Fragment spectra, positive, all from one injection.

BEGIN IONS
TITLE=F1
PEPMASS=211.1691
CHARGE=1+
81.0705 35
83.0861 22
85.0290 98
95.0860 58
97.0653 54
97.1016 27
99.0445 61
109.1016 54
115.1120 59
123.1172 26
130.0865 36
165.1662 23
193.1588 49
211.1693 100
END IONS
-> Likely formula C13H22O2 ([M+H]+, ion C13H23O2+). Elutes at 307 s.
Peak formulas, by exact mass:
m/z 81.0705 C6H9+
m/z 83.0861 C6H11+
m/z 85.0290 C4H5O2+
m/z 95.0860 C7H11+
m/z 97.0653 C6H9O+
m/z 97.1016 C7H13+
m/z 99.0445 C5H7O2+
m/z 109.1016 C8H13+
m/z 115.1120 C7H15O+ (loss of C6H8O)
m/z 123.1172 C9H15+ (loss of C4H8O2)
m/z 193.1588 C13H21O+ (loss of H2O)
m/z 211.1693 C13H23O2+ (precursor)

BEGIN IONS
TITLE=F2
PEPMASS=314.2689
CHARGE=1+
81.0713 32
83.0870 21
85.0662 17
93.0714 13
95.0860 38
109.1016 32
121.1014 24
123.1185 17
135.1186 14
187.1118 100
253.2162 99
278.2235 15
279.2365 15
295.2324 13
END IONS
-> Fragments with one fitting formula: 109.1016 C8H13+, 95.0860 C7H11+. Elutes at 309 s.

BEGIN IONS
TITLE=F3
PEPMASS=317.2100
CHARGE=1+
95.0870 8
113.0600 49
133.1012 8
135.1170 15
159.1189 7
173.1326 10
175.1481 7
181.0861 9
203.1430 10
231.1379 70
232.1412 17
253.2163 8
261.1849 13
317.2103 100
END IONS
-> Best ion formula, uncertain: C18H30NaO3+. This scan alone may not settle the call. Elutes at 318 s.
Peak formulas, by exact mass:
m/z 113.0600 C6H9O2+
m/z 133.1012 C10H13+
m/z 135.1170 C10H15+
m/z 173.1326 C13H17+
m/z 175.1481 C13H19+
m/z 181.0861 C10H13O3+
m/z 203.1430 C14H19O+
m/z 253.2163 C16H29O2+ (loss of C2HNaO)
m/z 261.1849 C17H25O2+ (loss of CH5NaO)
m/z 317.2103 C18H30NaO3+ (precursor)

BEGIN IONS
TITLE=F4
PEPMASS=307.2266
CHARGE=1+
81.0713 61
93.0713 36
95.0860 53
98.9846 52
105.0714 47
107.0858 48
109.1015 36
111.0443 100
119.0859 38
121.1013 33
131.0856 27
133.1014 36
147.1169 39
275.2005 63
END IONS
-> Losses from the precursor: CH4O to 275.2005. Fragments with one fitting formula: 147.1169 C11H15+, 133.1014 C10H13+, 131.0856 C10H11+, 121.1013 C9H13+, 119.0859 C9H11+, 111.0443 C6H7O2+, 109.1015 C8H13+, 107.0858 C8H11+, 95.0860 C7H11+. Elutes at 313 s.

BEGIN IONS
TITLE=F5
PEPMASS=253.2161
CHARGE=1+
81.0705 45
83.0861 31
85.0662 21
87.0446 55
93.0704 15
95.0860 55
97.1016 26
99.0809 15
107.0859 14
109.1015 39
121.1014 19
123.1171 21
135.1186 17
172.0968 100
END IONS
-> The ion is C16H29O2+. Elutes at 316 s.
Peak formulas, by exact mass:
m/z 81.0705 C6H9+
m/z 83.0861 C6H11+
m/z 87.0446 C4H7O2+
m/z 93.0704 C7H9+
m/z 95.0860 C7H11+
m/z 97.1016 C7H13+
m/z 99.0809 C6H11O+
m/z 107.0859 C8H11+
m/z 109.1015 C8H13+
m/z 121.1014 C9H13+
m/z 123.1171 C9H15+

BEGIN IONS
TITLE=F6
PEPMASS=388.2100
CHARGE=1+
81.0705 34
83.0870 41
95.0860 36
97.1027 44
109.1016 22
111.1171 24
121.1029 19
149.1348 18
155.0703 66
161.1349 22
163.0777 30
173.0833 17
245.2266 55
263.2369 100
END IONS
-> Fragments with one fitting formula: 111.1171 C8H15+, 109.1016 C8H13+, 95.0860 C7H11+, 81.0705 C6H9+. Elutes at 321 s.

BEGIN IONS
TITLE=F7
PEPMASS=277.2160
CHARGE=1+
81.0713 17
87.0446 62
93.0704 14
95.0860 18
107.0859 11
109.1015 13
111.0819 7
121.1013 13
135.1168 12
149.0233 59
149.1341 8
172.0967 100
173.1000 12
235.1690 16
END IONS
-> The ion is C18H29O2+. This scan alone may not settle the call. Elutes at 319 s.

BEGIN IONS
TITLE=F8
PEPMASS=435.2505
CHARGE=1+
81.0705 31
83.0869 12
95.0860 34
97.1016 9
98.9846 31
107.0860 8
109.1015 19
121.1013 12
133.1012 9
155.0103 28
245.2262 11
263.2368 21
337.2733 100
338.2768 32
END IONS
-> Tentatively the lipid LPA 18:2 (C21H39O7P, [M+H]+). Elutes at 317 s.
Peak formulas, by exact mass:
m/z 81.0705 C6H9+
m/z 95.0860 C7H11+
m/z 97.1016 C7H13+
m/z 98.9846 H4O4P+
m/z 107.0860 C8H11+
m/z 109.1015 C8H13+
m/z 121.1013 C9H13+
m/z 133.1012 C10H13+
m/z 155.0103 C3H8O5P+
m/z 245.2262 C18H29+
m/z 263.2368 C18H31O+
m/z 337.2733 C21H37O3+ (loss of H3PO4)

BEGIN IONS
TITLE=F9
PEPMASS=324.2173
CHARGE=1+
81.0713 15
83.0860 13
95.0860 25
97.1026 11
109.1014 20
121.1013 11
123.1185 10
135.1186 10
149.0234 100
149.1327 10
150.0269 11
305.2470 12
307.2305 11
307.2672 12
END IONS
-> Likely formula C18H26O4 ([M+NH4]+, ion C18H30NO4+). Elutes at 325 s.
Peak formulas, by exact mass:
m/z 83.0860 C6H11+
m/z 95.0860 C7H11+
m/z 109.1014 C8H13+
m/z 121.1013 C9H13+
m/z 149.0234 C8H5O3+
m/z 149.1327 C11H17+
Structure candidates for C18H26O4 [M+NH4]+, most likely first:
1-O-butyl 2-O-hexyl benzene-1,2-dicarboxylate, CCCCCCOC(=O)c1ccccc1C(=O)OCCCC, p=11%
something else, p=89%

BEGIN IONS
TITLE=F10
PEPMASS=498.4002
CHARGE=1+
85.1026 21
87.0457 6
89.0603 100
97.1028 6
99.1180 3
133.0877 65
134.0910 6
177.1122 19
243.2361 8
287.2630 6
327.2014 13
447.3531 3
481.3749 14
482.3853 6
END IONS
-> Best ion formula, uncertain: C25H56NO8+. The call may need more than this one scan. Elutes at 324 s.
Peak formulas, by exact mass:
m/z 89.0603 C4H9O2+
m/z 177.1122 C8H17O4+
m/z 327.2014 C14H31O8+
m/z 481.3749 C25H53O8+ (loss of NH3)
Structure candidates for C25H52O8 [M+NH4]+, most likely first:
CCCCCCCCCCCOCCOCCOCCOCCOCCOCCOCCO, p=20%
something else, p=80%

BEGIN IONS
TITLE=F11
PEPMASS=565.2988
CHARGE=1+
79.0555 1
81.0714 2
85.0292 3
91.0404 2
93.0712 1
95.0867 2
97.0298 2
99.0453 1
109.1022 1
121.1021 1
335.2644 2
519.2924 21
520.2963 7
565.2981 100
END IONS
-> Fragments with one fitting formula: 109.1022 C8H13+, 85.0292 C4H5O2+. Elutes at 316 s.

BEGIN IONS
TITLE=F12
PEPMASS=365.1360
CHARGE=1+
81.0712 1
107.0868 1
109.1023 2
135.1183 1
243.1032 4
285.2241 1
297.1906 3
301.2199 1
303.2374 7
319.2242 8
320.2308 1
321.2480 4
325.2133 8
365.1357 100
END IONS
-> Best ion formula, uncertain: C20H22NaO5+. This scan alone may not settle the call. Elutes at 321 s.

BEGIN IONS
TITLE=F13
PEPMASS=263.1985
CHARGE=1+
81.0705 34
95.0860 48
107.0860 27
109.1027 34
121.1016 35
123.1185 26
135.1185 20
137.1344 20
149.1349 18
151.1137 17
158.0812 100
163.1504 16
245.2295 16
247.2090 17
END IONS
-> Fragments with one fitting formula: 95.0860 C7H11+, 81.0705 C6H9+. Elutes at 319 s.

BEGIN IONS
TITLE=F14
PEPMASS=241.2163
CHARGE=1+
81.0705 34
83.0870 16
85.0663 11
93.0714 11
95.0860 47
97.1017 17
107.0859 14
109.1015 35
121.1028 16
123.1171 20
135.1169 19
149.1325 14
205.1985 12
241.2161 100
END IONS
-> Best ion formula, uncertain: C15H29O2+. The call may need more than this one scan. Elutes at 317 s.
Peak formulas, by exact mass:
m/z 81.0705 C6H9+
m/z 95.0860 C7H11+
m/z 97.1017 C7H13+
m/z 107.0859 C8H11+
m/z 109.1015 C8H13+
m/z 123.1171 C9H15+
m/z 241.2161 C15H29O2+ (precursor)

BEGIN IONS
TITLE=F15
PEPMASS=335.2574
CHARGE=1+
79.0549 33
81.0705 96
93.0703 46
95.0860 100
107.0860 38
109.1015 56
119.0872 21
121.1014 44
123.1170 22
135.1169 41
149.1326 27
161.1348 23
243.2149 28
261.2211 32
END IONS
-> Formula candidates: C21H35O3+ (score 0.54, explains 73%). Assuming C21H35O3+: main product ions: 261.2211 C18H29O+, 149.1326 C11H17+, 135.1169 C10H15+, 123.1170 C9H15+, 121.1014 C9H13+, 109.1015 C8H13+, 107.0860 C8H11+, 95.0860 C7H11+, 93.0703 C7H9+, 81.0705 C6H9+, 79.0549 C6H7+. Elutes at 305 s.

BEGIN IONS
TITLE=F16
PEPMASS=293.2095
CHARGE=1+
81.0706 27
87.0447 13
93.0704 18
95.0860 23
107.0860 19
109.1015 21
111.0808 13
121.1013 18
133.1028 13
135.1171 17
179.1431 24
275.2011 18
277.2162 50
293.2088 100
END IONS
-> Fragments with one fitting formula: 135.1171 C10H15+, 121.1013 C9H13+, 111.0808 C7H11O+, 109.1015 C8H13+, 95.0860 C7H11+, 93.0704 C7H9+, 87.0447 C4H7O2+, 81.0706 C6H9+. Elutes at 319 s.

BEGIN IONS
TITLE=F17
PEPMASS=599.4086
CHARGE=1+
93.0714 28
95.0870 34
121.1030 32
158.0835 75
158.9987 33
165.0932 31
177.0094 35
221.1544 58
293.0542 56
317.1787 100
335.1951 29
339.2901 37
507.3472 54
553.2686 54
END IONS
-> Best ion formula, uncertain: C40H55O4+. This scan alone may not settle the call. Some main peaks are unassigned, so the spectrum may be mixed. Elutes at 308 s.

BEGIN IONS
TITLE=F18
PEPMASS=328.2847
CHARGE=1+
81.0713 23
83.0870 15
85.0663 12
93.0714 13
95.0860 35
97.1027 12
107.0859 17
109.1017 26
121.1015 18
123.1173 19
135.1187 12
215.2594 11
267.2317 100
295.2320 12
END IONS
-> Likely formula C19H34O3 ([M+NH4]+, ion C19H38NO3+). Elutes at 318 s.
Peak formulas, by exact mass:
m/z 95.0860 C7H11+
m/z 107.0859 C8H11+
m/z 109.1017 C8H13+
m/z 121.1015 C9H13+
m/z 123.1173 C9H15+
m/z 267.2317 C17H31O2+ (loss of C2H7NO)

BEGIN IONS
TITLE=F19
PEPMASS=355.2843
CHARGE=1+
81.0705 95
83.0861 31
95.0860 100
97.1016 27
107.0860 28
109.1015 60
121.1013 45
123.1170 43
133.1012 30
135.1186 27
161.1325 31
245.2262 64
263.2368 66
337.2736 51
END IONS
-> Likely formula C21H38O4 ([M+H]+, ion C21H39O4+). Elutes at 314 s.
Peak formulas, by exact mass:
m/z 81.0705 C6H9+
m/z 83.0861 C6H11+
m/z 95.0860 C7H11+
m/z 97.1016 C7H13+
m/z 107.0860 C8H11+
m/z 109.1015 C8H13+
m/z 121.1013 C9H13+
m/z 123.1170 C9H15+
m/z 133.1012 C10H13+
m/z 161.1325 C12H17+
m/z 245.2262 C18H29+
m/z 263.2368 C18H31O+ (loss of C3H8O3)
m/z 337.2736 C21H37O3+ (loss of H2O)

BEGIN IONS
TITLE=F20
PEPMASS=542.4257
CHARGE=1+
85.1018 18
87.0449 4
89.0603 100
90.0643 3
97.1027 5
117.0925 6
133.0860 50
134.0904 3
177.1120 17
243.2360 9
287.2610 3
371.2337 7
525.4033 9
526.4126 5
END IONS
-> Tentatively CCCCCCCCCCCOCCOCCOCCOCCOCCOCCOCCOCCO or a related isomer (C27H56O9, [M+NH4]+). Class: Organooxygen compounds. Elutes at 324 s.
Peak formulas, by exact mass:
m/z 85.1018 C6H13+
m/z 89.0603 C4H9O2+
m/z 133.0860 C6H13O3+
m/z 177.1120 C8H17O4+
m/z 525.4033 C27H57O9+ (loss of NH3)
Structure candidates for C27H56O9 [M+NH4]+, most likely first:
CCCCCCCCCCCOCCOCCOCCOCCOCCOCCOCCOCCO, p=51%
something else, p=49%

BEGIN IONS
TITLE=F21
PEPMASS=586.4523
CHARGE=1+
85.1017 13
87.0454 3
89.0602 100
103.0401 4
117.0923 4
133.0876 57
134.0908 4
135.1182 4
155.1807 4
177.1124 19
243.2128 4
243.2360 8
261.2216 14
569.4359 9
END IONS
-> Tentatively CCCCCCCCCCCOCCOCCOCCOCCOCCOCCOCCOCCOCCO or a related isomer (C29H60O10, [M+NH4]+). Class: Organooxygen compounds. This scan alone may not settle the call. Elutes at 324 s.
Peak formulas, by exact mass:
m/z 85.1017 C6H13+
m/z 89.0602 C4H9O2+
m/z 177.1124 C8H17O4+
m/z 261.2216 C18H29O+
Structure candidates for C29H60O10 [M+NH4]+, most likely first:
CCCCCCCCCCCOCCOCCOCCOCCOCCOCCOCCOCCOCCO, p=57%
something else, p=43%

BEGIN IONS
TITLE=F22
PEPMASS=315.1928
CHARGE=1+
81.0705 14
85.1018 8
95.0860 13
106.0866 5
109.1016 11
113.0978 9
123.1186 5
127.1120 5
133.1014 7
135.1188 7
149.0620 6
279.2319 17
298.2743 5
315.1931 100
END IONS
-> The ion is C18H28NaO3+. This ion alone may not settle the call. Elutes at 303 s.

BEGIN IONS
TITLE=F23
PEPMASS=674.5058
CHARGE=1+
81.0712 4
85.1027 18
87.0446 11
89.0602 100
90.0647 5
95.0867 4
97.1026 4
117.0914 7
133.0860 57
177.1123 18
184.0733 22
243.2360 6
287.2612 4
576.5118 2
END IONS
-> Tentatively CCCCCCCCCCCOCCOCCOCCOCCOCCOCCOCCOCCOCCOCCOCCO or a related isomer (C33H68O12, [M+NH4]+). Class: Organooxygen compounds. Elutes at 322 s.
Peak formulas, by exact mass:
m/z 87.0446 C4H7O2+
m/z 89.0602 C4H9O2+
m/z 95.0867 C7H11+
m/z 117.0914 C6H13O2+
m/z 133.0860 C6H13O3+
m/z 177.1123 C8H17O4+
m/z 184.0733 C9H12O4+•
Structure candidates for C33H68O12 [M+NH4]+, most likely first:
CCCCCCCCCCCOCCOCCOCCOCCOCCOCCOCCOCCOCCOCCOCCO, p=61%
something else, p=39%

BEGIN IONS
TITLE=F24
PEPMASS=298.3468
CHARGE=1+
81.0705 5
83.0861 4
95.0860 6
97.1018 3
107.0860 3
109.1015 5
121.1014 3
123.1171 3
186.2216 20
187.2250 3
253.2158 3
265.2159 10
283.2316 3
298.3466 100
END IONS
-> Best ion formula, uncertain: C20H44N+. Elutes at 319 s.

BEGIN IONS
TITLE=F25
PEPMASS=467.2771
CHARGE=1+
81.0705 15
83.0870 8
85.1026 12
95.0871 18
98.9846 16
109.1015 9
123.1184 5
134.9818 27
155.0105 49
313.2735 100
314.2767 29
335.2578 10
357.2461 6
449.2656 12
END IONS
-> Best ion formula, uncertain: C22H44O8P+. Class: Glycerophospholipids. This scan alone may not settle the call. Elutes at 315 s.
Peak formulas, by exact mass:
m/z 81.0705 C6H9+
m/z 98.9846 H4O4P+
m/z 109.1015 C8H13+
m/z 155.0105 C3H8O5P+
m/z 313.2735 C19H37O3+
m/z 335.2578 C21H35O3+
m/z 449.2656 C22H42O7P+ (loss of H2O)

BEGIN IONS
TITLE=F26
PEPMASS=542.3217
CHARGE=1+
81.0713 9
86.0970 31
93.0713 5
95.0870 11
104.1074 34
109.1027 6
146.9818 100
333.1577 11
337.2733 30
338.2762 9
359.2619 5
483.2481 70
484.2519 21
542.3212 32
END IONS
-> Likely formula C26H50NO7P ([M+Na]+, ion C26H50NNaO7P+). Class: Glycerophospholipids. This scan alone may not settle the call. Elutes at 304 s.
Peak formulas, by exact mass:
m/z 86.0970 C5H12N+
m/z 104.1074 C5H14NO+
m/z 146.9818 C2H5NaO4P+
m/z 483.2481 C23H41NaO7P+ (loss of C3H9N)
m/z 542.3212 C26H50NNaO7P+ (precursor)

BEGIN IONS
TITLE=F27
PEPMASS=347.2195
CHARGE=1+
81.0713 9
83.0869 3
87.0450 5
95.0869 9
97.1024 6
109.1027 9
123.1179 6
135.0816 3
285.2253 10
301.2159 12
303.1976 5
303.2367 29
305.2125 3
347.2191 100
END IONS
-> Likely formula C19H32O4 ([M+Na]+, ion C19H32NaO4+). Elutes at 318 s.

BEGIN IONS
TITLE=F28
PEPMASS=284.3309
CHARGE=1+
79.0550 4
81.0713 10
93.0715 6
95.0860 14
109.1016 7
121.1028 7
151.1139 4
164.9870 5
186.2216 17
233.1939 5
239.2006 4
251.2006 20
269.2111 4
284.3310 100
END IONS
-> Best ion formula, uncertain: C19H42N+. This scan alone may not settle the call. Elutes at 307 s.

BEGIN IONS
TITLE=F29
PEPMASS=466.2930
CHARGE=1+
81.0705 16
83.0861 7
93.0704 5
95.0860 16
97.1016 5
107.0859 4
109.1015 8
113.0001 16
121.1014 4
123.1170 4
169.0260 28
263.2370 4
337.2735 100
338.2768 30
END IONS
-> Tentatively CCCCCC=CCC=CCCCCCCCC(=O)OCC(O)COP(=O)(O)OC or a related isomer (C22H41O7P, [M+NH4]+). Class: Glycerophospholipids. Elutes at 323 s.
Peak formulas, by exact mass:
m/z 81.0705 C6H9+
m/z 83.0861 C6H11+
m/z 93.0704 C7H9+
m/z 95.0860 C7H11+
m/z 97.1016 C7H13+
m/z 109.1015 C8H13+
m/z 113.0001 CH6O4P+
m/z 121.1014 C9H13+
m/z 123.1170 C9H15+
m/z 169.0260 C4H10O5P+
m/z 263.2370 C18H31O+
m/z 337.2735 C21H37O3+
Structure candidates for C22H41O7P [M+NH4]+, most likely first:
CCCCCC=CCC=CCCCCCCCC(=O)OCC(O)COP(=O)(O)OC, p=52%
CCCCCC=CCC=CCCCCCCCC(=O)OC(CO)COP(=O)(O)OC (in silico), p=4%
something else, p=44%

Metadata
Organism or sample type: Zea mays
Mass spectrometer: Q-Exactive
Study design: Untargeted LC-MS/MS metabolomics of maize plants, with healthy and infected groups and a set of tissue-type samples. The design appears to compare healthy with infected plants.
Method: Q-Exactive LC-MS/MS
Health: healthy
Study: 3D-Maize I
Keywords: Maize, Metabolomics, LC-MS/MS
